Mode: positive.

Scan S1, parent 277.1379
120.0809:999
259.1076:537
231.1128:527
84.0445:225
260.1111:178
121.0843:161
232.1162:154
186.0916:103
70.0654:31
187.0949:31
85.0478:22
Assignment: [M+H]+ of C14H17N3O3; a weak lead is tryptophylalanine, CC(NC(=O)C(N)Cc1c[nH]c2ccccc12)C(=O)O or something close to it. The selected precursor is its M+1 isotope peak. Retention 1.3 min.

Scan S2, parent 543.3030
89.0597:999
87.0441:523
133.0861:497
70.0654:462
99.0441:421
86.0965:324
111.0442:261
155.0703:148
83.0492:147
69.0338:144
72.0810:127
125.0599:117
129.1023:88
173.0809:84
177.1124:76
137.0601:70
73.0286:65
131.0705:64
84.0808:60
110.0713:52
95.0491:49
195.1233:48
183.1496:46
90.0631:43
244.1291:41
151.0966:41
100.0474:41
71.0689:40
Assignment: By mass alone: 173.0809 C8H13O4+, 155.0703 C8H11O3+, 137.0601 C8H9O2+, 133.0861 C6H13O3+, 131.0705 C6H11O3+, 129.1023 C6H13N2O+, 125.0599 C7H9O2+, 111.0442 C6H7O2+, 110.0713 C5H8N3+, 99.0441 C5H7O2+, 89.0597 C4H9O2+, 87.0441 C4H7O2+, 86.0965 C5H12N+, 84.0808 C5H10N+, 83.0492 C5H7O+, 73.0286 C3H5O2+, 72.0810 C4H10N+, 70.0654 C4H8N+, 69.0338 C4H5O+. Often a marker: 133.0861 (polyethylene glycol unit), 89.0597 (polyethylene glycol unit), 86.0965 (leucine or isoleucine immonium); isomers are possible. Tentative formulas, best first: C25H43N4O9+ 0.22. Retention 2.6 min.

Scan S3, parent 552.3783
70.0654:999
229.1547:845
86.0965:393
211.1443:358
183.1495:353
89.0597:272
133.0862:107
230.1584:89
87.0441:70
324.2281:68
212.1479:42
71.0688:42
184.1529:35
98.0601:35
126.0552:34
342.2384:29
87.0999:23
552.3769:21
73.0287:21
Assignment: By mass alone: 133.0862 C6H13O3+, 89.0597 C4H9O2+, 87.0441 C4H7O2+, 86.0965 C5H12N+, 70.0654 C4H8N+. Often a marker: 89.0597 (polyethylene glycol unit), 86.0965 (leucine or isoleucine immonium), 70.0654 (proline immonium); isomers are possible. Retention 3.2 min.

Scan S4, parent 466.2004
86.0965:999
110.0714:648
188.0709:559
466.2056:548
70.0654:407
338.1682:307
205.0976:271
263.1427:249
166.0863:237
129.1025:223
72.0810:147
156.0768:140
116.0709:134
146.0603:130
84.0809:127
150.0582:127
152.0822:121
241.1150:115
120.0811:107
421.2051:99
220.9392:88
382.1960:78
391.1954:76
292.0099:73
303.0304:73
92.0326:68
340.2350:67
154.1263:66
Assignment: Tentative formulas, best first: C22H32N3O6S+ 0.68. The first would be C22H31N3O6S as [M+H]+. If C22H32N3O6S+: fragment formulas: 338.1682 C20H24N3S+, 205.0976 C11H13N2O2+, 188.0709 C11H10NO2+, 166.0863 C9H12NO2+, 156.0768 C6H10N3O2+, 152.0822 C7H10N3O+, 150.0582 C5H12NO2S+, 146.0603 C9H8NO+, 129.1025 C6H13N2O+, 120.0811 C8H10N+, 116.0709 C5H10NO2+, 110.0714 C5H8N3+, 86.0965 C5H12N+, 84.0809 C5H10N+, 72.0810 C4H10N+, 70.0654 C4H8N+. Retention 1.0 min.

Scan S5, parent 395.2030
311.1600:999 C15H23N2O5+
110.0714:695
86.0965:488 C5H12N+
70.0654:423 C4H8N+
84.0808:393 C5H10N+
227.1136:308 C8H19O7+
129.1024:232 C6H13N2O+
74.0603:218 C3H8NO+
132.1022:180 C6H14NO2+
341.1705:172 C16H25N2O6+
84.0445:164 C4H6NO+
72.0810:159 C4H10N+
136.0397:139 C7H6NO2+
233.1496:126 C10H21N2O4+
312.1629:122
127.0393:112 C6H7O3+
56.0500:111 C3H6N+
209.1039:106 C11H15NO3+•
58.0656:105 C3H8N+
215.1390:103 C10H19N2O3+
143.1181:101 C7H15N2O+
120.0810:96 C8H10N+
97.0286:88 C5H5O2+
359.1813:81 C16H27N2O7+
140.0709:80 C7H10NO2+
290.1612:78
247.1441:77 C14H19N2O2+
138.0553:75 C7H8NO2+
Assignment: C16H31N2O9+; most likely C16H30N2O9 as [M+H]+. No structure assigned. Retention 0.6 min.

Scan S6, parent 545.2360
70.0654:999 C4H8N+
125.0713:479 C6H9N2O+
256.1444:202 C15H18N3O+
86.0965:156 C5H12N+
159.0917:148 C10H11N2+
284.1394:125 C16H18N3O2+
244.1287:108 C10H18N3O4+
147.0766:100 C5H11N2O3+
130.0502:99 C5H8NO3+
129.1024:92 C6H13N2O+
474.0438:89
133.0613:83 C4H9N2O3+
149.0864:83
539.7027:80
173.1279:78 C8H17N2O2+
380.1104:78
91.8891:78
138.0915:71 C8H12NO+
185.0558:71 C7H9N2O4+
101.0709:68 C4H9N2O+
509.9069:67
172.8713:61
97.9152:61
84.0808:61 C5H10N+
97.0760:60 C5H9N2+
106.0495:60 C3H8NO3+
106.9927:60
58.9473:55
Assignment: C25H33N6O8+; most likely C25H32N6O8 as [M+H]+. No structure assigned. Class: Polypeptides. This scan alone may not settle the call. Retention 1.7 min.
Chance of each structure for C25H32N6O8 [M+H]+: 19% NC(=O)CCC(NC(=O)C(CC(=O)O)NC(=O)C(Cc1c[nH]c2ccccc12)NC(=O)C1CCCN1)C(=O)O (in silico) | 81% other

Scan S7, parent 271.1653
271.1651:999 C13H23N2O4+ precursor
86.0965:481 C5H12N+
70.0654:331 C4H8N+
110.0714:274
181.1338:270 C10H17N2O+
84.0445:265 C4H6NO+
84.0809:251 C5H10N+
90.0550:192 C3H8NO2+
112.1122:175 C7H14N+
126.0552:165 C6H8NO2+
72.0810:156 C4H10N+
155.0815:146 C7H11N2O2+
159.0763:141 C6H11N2O3+
129.1024:125 C6H13N2O+
255.1337:120 C12H19N2O4+
210.0875:111
98.0602:103 C5H8NO+
254.1030:103
253.1176:94
235.1074:84
240.0977:83
255.0965:79
89.0420:76
181.0974:73 C9H13N2O2+
209.0923:68 C10H13N2O3+
110.0603:67 C6H8NO+
143.1181:62 C7H15N2O+
56.0500:61 C3H6N+
Assignment: Ion formula probably C13H23N2O4+. Retention 0.4 min.

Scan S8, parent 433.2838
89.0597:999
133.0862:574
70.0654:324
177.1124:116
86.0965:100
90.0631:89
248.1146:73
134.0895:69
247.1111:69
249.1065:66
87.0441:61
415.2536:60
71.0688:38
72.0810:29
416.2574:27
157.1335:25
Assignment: Composition C18H42NO10+; not identified further. The selected precursor is its M+1 isotope peak. Retention 2.5 min.

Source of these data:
Sample origin: Lactobacillus rhamnosus
Instrument: Q Exactive
Preparation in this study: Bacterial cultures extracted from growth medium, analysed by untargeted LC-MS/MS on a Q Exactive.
Strain: G000195375 | Lacticaseibacillus rhamnosus ATCC 8530
Data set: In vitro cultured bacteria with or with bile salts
Keywords: Bile acids, Mono-culture
Repository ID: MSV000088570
